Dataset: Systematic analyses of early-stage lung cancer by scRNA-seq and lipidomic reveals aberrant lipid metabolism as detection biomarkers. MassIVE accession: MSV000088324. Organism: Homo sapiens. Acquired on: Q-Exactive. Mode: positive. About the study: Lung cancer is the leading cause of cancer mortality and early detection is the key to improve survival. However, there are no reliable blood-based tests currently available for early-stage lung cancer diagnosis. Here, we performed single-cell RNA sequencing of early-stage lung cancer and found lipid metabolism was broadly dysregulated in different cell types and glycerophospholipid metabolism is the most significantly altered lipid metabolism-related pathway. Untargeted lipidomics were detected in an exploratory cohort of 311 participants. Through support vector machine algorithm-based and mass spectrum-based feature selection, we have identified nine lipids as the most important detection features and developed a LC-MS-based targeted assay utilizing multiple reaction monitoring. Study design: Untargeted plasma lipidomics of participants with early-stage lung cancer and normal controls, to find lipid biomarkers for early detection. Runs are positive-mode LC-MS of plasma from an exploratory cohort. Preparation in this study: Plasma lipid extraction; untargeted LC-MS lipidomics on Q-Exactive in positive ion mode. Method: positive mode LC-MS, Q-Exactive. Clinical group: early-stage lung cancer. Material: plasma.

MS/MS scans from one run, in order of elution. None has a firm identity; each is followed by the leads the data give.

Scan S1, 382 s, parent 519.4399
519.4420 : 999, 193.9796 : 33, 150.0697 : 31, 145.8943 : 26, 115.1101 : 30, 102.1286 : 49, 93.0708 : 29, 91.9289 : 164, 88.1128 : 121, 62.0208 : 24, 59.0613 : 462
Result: Composition C31H60NaO4+; not identified further. This ion alone may not settle the call.

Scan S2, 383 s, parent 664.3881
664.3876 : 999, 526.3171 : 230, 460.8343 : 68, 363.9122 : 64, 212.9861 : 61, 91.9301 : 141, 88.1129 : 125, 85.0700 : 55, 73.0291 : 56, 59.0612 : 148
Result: Fragments with one fitting formula: 88.1129 C5H14N+, 73.0291 C3H5O2+, 59.0612 C2H7N2+.

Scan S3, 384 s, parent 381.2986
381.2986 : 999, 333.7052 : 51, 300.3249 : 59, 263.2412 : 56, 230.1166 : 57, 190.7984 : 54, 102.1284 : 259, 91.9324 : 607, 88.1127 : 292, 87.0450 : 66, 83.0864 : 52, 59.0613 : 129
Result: Best ion formula, uncertain: C21H42NaO4+. This scan alone may not settle the call. Much of the strong signal is not assigned to this ion.

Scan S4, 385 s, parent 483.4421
443.2678 : 447, 402.4008 : 68, 359.2464 : 318, 341.2373 : 999, 323.2265 : 127, 297.2425 : 103 "C18H33O3+", 147.0659 : 307 "C6H11O4+", 129.0547 : 478 "C6H9O3+", 111.0444 : 518 "C6H7O2+", 101.0604 : 539 "C5H9O2+", 91.9313 : 146, 88.1127 : 157, 85.1020 : 866 "C6H13+", 83.0499 : 108 "C5H7O+", 71.0863 : 903 "C5H11+", 59.0613 : 542, 57.0708 : 858 "C4H9+"
Result: Likely formula C30H58O4 ([M+H]+, ion C30H59O4+). Likely class: Fatty Acyls. (p = 0.98).
Ranked candidates for C30H58O4 [M+H]+: 0.17 bis(10-methylundecyl) hexanedioate, CC(C)CCCCCCCCCOC(=O)CCCCC(=O)OCCCCCCCCCC(C)C; 0.15 didodecyl hexanedioate, CCCCCCCCCCCCOC(=O)CCCCC(=O)OCCCCCCCCCCCC; 0.05 bis(2-ethyldecyl) hexanedioate, CCCCCCCCC(CC)COC(=O)CCCCC(=O)OCC(CC)CCCCCCCC; 0.04 bis(2-butyloctyl) hexanedioate, CCCCCCC(CCCC)COC(=O)CCCCC(=O)OCC(CCCC)CCCCCC; 0.59 something else

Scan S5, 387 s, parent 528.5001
511.4729 : 218 "C32H63O4+ loss of NH3", 462.0019 : 41, 404.7905 : 38, 329.2706 : 154 "C19H37O4+", 311.2587 : 495, 225.7821 : 40, 147.0654 : 401 "C6H11O4+", 129.0551 : 442 "C6H9O3+", 113.1335 : 40 "C8H17+", 111.0447 : 379 "C6H7O2+", 101.0603 : 318 "C5H9O2+", 99.1174 : 75 "C7H15+", 91.9317 : 154, 88.1128 : 162, 85.1019 : 646 "C6H13+", 71.0864 : 999 "C5H11+", 59.0613 : 561, 57.0708 : 741 "C4H9+"
Result: Likely formula C32H62O4 ([M+NH4]+, ion C32H66NO4+). Likely class: Fatty Acyls. (p = 0.89).
Ranked candidates for C32H62O4 [M+NH4]+: 0.16 bis(11-methyldodecyl) hexanedioate, CC(C)CCCCCCCCCCOC(=O)CCCCC(=O)OCCCCCCCCCCC(C)C; 0.12 ditridecyl hexanedioate, CCCCCCCCCCCCCOC(=O)CCCCC(=O)OCCCCCCCCCCCCC; 0.72 something else

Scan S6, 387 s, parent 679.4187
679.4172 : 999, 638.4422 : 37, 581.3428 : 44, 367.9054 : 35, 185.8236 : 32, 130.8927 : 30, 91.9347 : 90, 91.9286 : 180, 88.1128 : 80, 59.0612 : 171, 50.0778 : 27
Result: Fragments with one fitting formula: 88.1128 C5H14N+, 59.0612 C2H7N2+.

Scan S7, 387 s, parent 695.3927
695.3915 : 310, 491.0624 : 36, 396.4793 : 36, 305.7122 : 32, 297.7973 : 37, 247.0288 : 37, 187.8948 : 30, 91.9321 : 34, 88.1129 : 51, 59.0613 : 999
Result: Fragments with one fitting formula: 88.1129 C5H14N+, 59.0613 C2H7N2+.

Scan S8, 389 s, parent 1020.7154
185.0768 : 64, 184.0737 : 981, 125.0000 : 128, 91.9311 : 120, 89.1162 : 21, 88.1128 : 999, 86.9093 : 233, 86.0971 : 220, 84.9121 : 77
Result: Fragments with one fitting formula: 88.1128 C5H14N+, 86.0971 C5H12N+.

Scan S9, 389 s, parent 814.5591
814.5635 : 462 "C42H82NNaO10P+ (precursor)", 755.4778 : 203, 632.4957 : 264, 631.4920 : 999, 631.3882 : 50, 542.3334 : 32, 410.9239 : 37, 210.8965 : 30, 184.0739 : 237, 146.9828 : 69 "C2H5NaO4P+", 113.1525 : 31, 91.9304 : 176, 88.1131 : 51 "C5H14N+", 86.0973 : 402 "C5H12N+", 59.0613 : 71
Result: Likely the lipid PC 34:1;O2 (C42H82NO10P, [M+Na]+). (p = 0.78)

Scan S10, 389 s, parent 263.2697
219.1745 : 148, 133.1420 : 58, 132.1386 : 999 "C7H18NO+", 86.0971 : 133 "C5H12N+"
Result: Best ion formula, uncertain: C14H35N2O2+. (p = 0.78)

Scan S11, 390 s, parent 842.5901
842.5870 : 667 "C46H85NO10P+ (precursor)", 783.5170 : 295 "C43H76O10P+ loss of C3H9N", 758.3770 : 41, 700.6586 : 41, 660.5253 : 298, 659.5230 : 999, 635.8890 : 45, 201.9457 : 41, 184.0738 : 612, 146.9824 : 258, 125.0003 : 59 "C2H6O4P+", 109.1019 : 47 "C8H13+", 91.9342 : 70, 91.9285 : 103, 86.0972 : 579 "C5H12N+", 81.0708 : 74 "C6H9+", 71.0739 : 53, 59.0613 : 156
Result: Tentatively the lipid PC 38:4;O2 (C46H84NO10P, [M+H]+). This spectrum alone may not be enough to confirm it. (p = 0.54)

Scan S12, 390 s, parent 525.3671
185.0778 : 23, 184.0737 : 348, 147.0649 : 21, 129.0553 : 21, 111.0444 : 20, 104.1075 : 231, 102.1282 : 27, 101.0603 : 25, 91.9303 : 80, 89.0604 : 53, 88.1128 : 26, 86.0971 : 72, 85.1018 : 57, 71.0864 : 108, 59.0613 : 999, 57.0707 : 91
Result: Formula candidates: C32H49N2O4+, score 0.08. Fragments with one fitting formula: 104.1075 C5H14NO+, 89.0604 C4H9O2+, 86.0971 C5H12N+, 85.1018 C6H13+, 71.0864 C5H11+, 59.0613 C2H7N2+, 57.0707 C4H9+.

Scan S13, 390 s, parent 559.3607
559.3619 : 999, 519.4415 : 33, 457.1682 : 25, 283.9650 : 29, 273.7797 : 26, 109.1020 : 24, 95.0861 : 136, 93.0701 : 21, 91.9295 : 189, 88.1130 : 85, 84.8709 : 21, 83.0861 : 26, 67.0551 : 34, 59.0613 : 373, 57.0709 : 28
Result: Fragments with one fitting formula: 109.1020 C8H13+, 95.0861 C7H11+, 93.0701 C7H9+, 88.1130 C5H14N+, 83.0861 C6H11+, 67.0551 C5H7+, 59.0613 C2H7N2+, 57.0709 C4H9+.

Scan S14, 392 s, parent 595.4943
577.4826 : 150 "C36H65O5+ loss of H2O", 559.4716 : 116 "C36H63O4+ loss of 2 H2O", 435.3474 : 68 "C27H47O4+", 203.1285 : 189 "C10H19O4+", 139.1122 : 105 "C9H15O+", 121.1014 : 177 "C9H13+", 109.1017 : 114 "C8H13+", 107.0861 : 43 "C8H11+", 97.1019 : 122 "C7H13+", 95.0862 : 196 "C7H11+", 93.0706 : 83 "C7H9+", 91.9330 : 156, 88.1128 : 75, 83.0862 : 113 "C6H11+", 81.0707 : 284 "C6H9+", 69.0706 : 176 "C5H9+", 67.0550 : 156 "C5H7+", 59.0613 : 999
Result: Best ion formula, uncertain: C36H67O6+. (p = 0.79)

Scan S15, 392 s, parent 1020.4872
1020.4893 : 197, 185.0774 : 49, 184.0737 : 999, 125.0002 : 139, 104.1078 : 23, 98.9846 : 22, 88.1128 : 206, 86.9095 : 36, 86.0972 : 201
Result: Fragments with one fitting formula: 88.1128 C5H14N+, 86.0972 C5H12N+.
